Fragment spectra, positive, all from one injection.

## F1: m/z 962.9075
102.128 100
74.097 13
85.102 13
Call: Best ion formula, uncertain: C61H120NO6+. A better scan would help confirm this. RT = 17.0 min.
Annotated peaks: 85.102 C6H13+

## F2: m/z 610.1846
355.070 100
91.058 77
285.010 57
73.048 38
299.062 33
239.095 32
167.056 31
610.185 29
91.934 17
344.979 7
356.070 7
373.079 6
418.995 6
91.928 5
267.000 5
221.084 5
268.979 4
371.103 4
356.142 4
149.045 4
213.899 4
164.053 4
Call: Reads as siloxane background ion. RT = 17.1 min

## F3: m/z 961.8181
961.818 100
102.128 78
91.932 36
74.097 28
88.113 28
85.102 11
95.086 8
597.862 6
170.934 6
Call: Best ion formula, uncertain: C61H110NaO6+. A better scan would help confirm this. Some main peaks are unassigned, so the spectrum may be mixed. RT = 17.1 min

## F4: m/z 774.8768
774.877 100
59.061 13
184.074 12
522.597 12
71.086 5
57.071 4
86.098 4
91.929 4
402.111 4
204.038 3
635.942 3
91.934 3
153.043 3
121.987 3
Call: Low-mass fragments fit 86.098 C5H12N+, 71.086 C5H11+, 59.061 C2H7N2+, 57.071 C4H9+. No formula scored well. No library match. RT = 17.1 min

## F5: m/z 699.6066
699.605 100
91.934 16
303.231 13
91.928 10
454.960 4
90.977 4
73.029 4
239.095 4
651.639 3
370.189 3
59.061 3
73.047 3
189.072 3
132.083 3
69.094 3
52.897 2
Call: Best ion formula, uncertain: C47H80NaO2+. RT = 17.2 min

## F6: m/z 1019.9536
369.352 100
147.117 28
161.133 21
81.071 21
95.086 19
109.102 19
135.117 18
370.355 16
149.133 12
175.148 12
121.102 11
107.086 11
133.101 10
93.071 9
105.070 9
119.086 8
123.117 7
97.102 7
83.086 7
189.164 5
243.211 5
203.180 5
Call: Low-mass fragments fit 107.086 C8H11+, 105.070 C8H9+, 97.102 C7H13+, 95.086 C7H11+, 93.071 C7H9+, 83.086 C6H11+, 81.071 C6H9+. No formula scored well. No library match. RT = 17.2 min

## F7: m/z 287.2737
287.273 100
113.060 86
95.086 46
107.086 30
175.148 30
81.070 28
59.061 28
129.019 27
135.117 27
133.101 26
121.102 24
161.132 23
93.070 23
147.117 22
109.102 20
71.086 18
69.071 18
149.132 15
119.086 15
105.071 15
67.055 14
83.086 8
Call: The ion is C21H35+. RT = 17.2 min.
Annotated peaks: 287.273 C21H35+ (precursor); 175.148 C13H19+ (C8H16 lost); 161.132 C12H17+ (C9H18 lost); 149.132 C11H17+ (C10H18 lost); 147.117 C11H15+ (C10H20 lost); 135.117 C10H15+ (C11H20 lost); 133.101 C10H13+ (C11H22 lost); 121.102 C9H13+ (C12H22 lost); 119.086 C9H11+ (C12H24 lost); 109.102 C8H13+ (C13H22 lost); 107.086 C8H11+ (C13H24 lost); 105.071 C8H9+ (C13H26 lost); 95.086 C7H11+ (C14H24 lost); 93.070 C7H9+ (C14H26 lost); 83.086 C6H11+; 81.070 C6H9+; 71.086 C5H11+; 69.071 C5H9+; 67.055 C5H7+

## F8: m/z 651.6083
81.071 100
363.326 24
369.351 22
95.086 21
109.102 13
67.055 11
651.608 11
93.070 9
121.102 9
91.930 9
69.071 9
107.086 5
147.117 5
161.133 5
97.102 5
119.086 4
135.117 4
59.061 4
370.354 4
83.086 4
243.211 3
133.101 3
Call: A weak lead: CE 18:1, C45H78O2, [M+H]+. RT = 17.2 min.
Annotated peaks: 651.608 C45H79O2+ (precursor); 369.351 C27H45+; 363.326 C24H43O2+; 161.133 C12H17+; 147.117 C11H15+; 135.117 C10H15+; 121.102 C9H13+; 119.086 C9H11+; 109.102 C8H13+; 107.086 C8H11+; 97.102 C7H13+; 95.086 C7H11+; 93.070 C7H9+; 81.071 C6H9+; 69.071 C5H9+; 67.055 C5H7+

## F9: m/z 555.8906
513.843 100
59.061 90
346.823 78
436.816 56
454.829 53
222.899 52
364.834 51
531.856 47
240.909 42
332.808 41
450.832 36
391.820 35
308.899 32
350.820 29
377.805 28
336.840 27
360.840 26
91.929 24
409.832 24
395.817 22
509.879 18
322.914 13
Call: Reads as inorganic or metal-containing ion. RT = 17.2 min

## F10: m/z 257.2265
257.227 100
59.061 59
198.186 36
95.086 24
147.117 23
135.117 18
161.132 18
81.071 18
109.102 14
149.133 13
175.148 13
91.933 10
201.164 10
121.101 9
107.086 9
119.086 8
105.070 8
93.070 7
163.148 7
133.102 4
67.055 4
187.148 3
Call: The ion is C19H29+. RT = 17.2 min.
Annotated peaks: 257.227 C19H29+ (precursor); 201.164 C15H21+ (C4H8 lost); 187.148 C14H19+ (C5H10 lost); 175.148 C13H19+ (C6H10 lost); 163.148 C12H19+ (C7H10 lost); 161.132 C12H17+ (C7H12 lost); 149.133 C11H17+ (C8H12 lost); 147.117 C11H15+ (C8H14 lost); 135.117 C10H15+ (C9H14 lost); 133.102 C10H13+ (C9H16 lost); 121.101 C9H13+ (C10H16 lost); 119.086 C9H11+ (C10H18 lost); 109.102 C8H13+ (C11H16 lost); 107.086 C8H11+ (C11H18 lost); 105.070 C8H9+ (C11H20 lost); 95.086 C7H11+ (C12H18 lost); 93.070 C7H9+ (C12H20 lost); 81.071 C6H9+ (C13H20 lost); 67.055 C5H7+ (C14H22 lost)
Chance of each structure: 21% CC12C=CCC1C1CC=C3CCCCC3(C)C1CC2 as [M+H]+; 7% Androstenol, CC12C=CCC1C1CCC3CC(O)CCC3(C)C1CC2 as [M+H-H2O]+; 6% Androstane-3,17-diol, CC12CCC3C(CCC4CC(O)CCC43C)C1CCC2O as [M+H-2H2O]+; 4% CC12CCCC=C1CCC1C2CCC2(C)C(O)CCC12 as [M+H-H2O]+; 62% other

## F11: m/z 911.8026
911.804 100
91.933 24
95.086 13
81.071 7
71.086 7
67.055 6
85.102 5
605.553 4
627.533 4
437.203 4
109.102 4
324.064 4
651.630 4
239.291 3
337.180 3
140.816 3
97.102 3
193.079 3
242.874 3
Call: The ion is C57H108NaO6+. Likely class: Glycerolipids. RT = 17.3 min.
Annotated peaks: 911.804 C57H108NaO6+ (precursor); 651.630 C42H83O4+; 627.533 C39H72NaO4+; 109.102 C8H13+; 97.102 C7H13+; 95.086 C7H11+; 85.102 C6H13+; 81.071 C6H9+; 71.086 C5H11+; 67.055 C5H7+

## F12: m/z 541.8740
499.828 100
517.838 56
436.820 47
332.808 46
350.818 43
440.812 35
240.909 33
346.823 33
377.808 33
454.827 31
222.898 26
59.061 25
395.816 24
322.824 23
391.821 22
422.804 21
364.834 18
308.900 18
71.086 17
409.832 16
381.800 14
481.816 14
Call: Reads as inorganic or metal-containing ion. RT = 17.3 min

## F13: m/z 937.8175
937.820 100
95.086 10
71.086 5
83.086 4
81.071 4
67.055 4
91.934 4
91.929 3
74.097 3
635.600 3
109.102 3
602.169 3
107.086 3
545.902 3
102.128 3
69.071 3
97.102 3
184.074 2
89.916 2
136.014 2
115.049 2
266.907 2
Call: Best ion formula, uncertain: C59H110NaO6+. RT = 17.3 min.
Annotated peaks: 937.820 C59H110NaO6+ (precursor); 109.102 C8H13+; 107.086 C8H11+; 97.102 C7H13+; 95.086 C7H11+; 83.086 C6H11+; 81.071 C6H9+; 71.086 C5H11+; 69.071 C5H9+; 67.055 C5H7+

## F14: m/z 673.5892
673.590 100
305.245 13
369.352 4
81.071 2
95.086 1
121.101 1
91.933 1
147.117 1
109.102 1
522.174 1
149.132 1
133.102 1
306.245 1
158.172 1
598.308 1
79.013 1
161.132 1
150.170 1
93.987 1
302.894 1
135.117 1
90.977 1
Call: Likely formula C45H78O2 ([M+Na]+, ion C45H78NaO2+). A better scan would help confirm this. RT = 17.3 min.
Annotated peaks: 673.590 C45H78NaO2+ (precursor); 305.245 C18H34NaO2+; 147.117 C11H15+; 135.117 C10H15+; 133.102 C10H13+; 109.102 C8H13+; 95.086 C7H11+; 81.071 C6H9+

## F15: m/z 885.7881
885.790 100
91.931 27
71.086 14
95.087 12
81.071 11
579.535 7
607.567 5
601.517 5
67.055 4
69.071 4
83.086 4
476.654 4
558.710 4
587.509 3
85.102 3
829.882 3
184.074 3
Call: The ion is C55H106NaO6+. Likely class: Glycerolipids. RT = 17.3 min.
Annotated peaks: 885.790 C55H106NaO6+ (precursor); 601.517 C37H70NaO4+; 587.509 C36H68NaO4+; 95.087 C7H11+; 85.102 C6H13+; 83.086 C6H11+; 81.071 C6H9+; 71.086 C5H11+; 69.071 C5H9+; 67.055 C5H7+

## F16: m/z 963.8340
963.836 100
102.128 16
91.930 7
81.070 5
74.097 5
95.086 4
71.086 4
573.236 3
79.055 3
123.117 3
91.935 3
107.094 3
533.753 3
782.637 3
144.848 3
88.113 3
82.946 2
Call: Best ion formula, uncertain: C61H112NaO6+. A better scan would help confirm this. RT = 17.3 min

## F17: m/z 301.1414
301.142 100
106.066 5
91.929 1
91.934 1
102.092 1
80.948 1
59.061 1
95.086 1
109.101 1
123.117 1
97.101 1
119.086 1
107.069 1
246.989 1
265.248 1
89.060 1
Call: Best ion formula, uncertain: C16H22NaO4+. A better scan would help confirm this. RT = 17.3 min

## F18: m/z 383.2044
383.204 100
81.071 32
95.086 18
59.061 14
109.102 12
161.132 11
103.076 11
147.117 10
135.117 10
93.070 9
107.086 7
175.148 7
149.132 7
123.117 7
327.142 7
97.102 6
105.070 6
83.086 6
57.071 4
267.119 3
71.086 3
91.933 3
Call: Likely formula C18H32O7 ([M+Na]+, ion C18H32NaO7+). RT = 17.3 min.
Annotated peaks: 383.204 C18H32NaO7+ (precursor); 327.142 C14H24NaO7+ (C4H8 lost); 267.119 C12H20NaO5+ (C6H12O2 lost); 161.132 C12H17+; 149.132 C11H17+; 135.117 C10H15+; 123.117 C9H15+; 109.102 C8H13+; 107.086 C8H11+; 105.070 C8H9+; 103.076 C5H11O2+; 97.102 C7H13+; 95.086 C7H11+; 93.070 C7H9+; 83.086 C6H11+; 81.071 C6H9+; 71.086 C5H11+; 57.071 C4H9+
Chance of each structure for C18H32O7 [M+Na]+: 35% Tributyl citrate, CCCCOC(=O)CC(O)(CC(=O)OCCCC)C(=O)OCCCC; 4% tris(2-methylpropyl) 2-hydroxypropane-1,2,3-tricarboxylate, CC(C)COC(=O)CC(O)(CC(=O)OCC(C)C)C(=O)OCC(C)C; 61% other

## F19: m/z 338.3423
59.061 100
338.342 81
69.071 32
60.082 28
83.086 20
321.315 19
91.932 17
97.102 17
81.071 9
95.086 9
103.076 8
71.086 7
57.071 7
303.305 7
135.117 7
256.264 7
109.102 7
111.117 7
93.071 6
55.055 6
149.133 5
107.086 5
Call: Likely formula C22H43NO ([M+H]+, ion C22H44NO+). RT = 17.3 min

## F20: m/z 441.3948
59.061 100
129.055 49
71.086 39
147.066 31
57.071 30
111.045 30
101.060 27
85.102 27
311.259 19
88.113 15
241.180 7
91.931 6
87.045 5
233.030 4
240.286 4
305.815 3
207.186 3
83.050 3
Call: Likely formula C27H52O4 ([M+H]+, ion C27H53O4+). RT = 17.3 min.
Annotated peaks: 311.259 C19H35O3+ (C8H18O lost); 241.180 C14H25O3+; 147.066 C6H11O4+; 129.055 C6H9O3+; 111.045 C6H7O2+; 101.060 C5H9O2+; 87.045 C4H7O2+; 85.102 C6H13+; 71.086 C5H11+; 57.071 C4H9+
Chance of each structure for C27H52O4 [M+H]+: 14% CCCCCCCCCCCCCOC(=O)CCCCC(=O)OCCCCCCCC (in silico); 86% other

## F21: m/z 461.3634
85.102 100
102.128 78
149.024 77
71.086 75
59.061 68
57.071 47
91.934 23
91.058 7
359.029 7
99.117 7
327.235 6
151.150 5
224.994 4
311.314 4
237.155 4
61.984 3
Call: [M+H]+ of C29H48O4; a weak lead is CC(C)CCCCCCCCOC(=O)c1ccccc1C(=O)OCCCCCCCC(C)C or something close to it. Likely class: Benzene and substituted derivatives. RT = 17.4 min.
Annotated peaks: 151.150 C11H19+; 149.024 C8H5O3+; 99.117 C7H15+; 85.102 C6H13+; 71.086 C5H11+; 57.071 C4H9+
Chance of each structure for C29H48O4 [M+H]+: 8% CC(C)CCCCCCCCOC(=O)c1ccccc1C(=O)OCCCCCCCC(C)C; 8% 1-O-decyl 2-O-undecyl benzene-1,2-dicarboxylate, CCCCCCCCCCCOC(=O)c1ccccc1C(=O)OCCCCCCCCCC; 5% CC(C)CCCCCCCCCCOC(=O)c1ccccc1C(=O)OCCCCCC(C)C; 4% 1-O-decyl 2-O-(9-methyldecyl) benzene-1,2-dicarboxylate, CCCCCCCCCCOC(=O)c1ccccc1C(=O)OCCCCCCCCC(C)C; 3% 2-O-(8-methylnonyl) 1-O-undecyl benzene-1,2-dicarboxylate, CCCCCCCCCCCOC(=O)c1ccccc1C(=O)OCCCCCCCC(C)C; 72% other

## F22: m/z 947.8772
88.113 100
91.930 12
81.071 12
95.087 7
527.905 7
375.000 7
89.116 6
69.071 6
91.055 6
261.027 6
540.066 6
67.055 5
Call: Best ion formula, uncertain: C59H115N2O6+. This ion alone may not settle the call. RT = 17.4 min.
Annotated peaks: 95.087 C7H11+; 91.055 C7H7+; 88.113 C5H14N+; 81.071 C6H9+; 69.071 C5H9+; 67.055 C5H7+

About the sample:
Sample origin: Homo sapiens
Mass spectrometer: Q-Exactive
Preparation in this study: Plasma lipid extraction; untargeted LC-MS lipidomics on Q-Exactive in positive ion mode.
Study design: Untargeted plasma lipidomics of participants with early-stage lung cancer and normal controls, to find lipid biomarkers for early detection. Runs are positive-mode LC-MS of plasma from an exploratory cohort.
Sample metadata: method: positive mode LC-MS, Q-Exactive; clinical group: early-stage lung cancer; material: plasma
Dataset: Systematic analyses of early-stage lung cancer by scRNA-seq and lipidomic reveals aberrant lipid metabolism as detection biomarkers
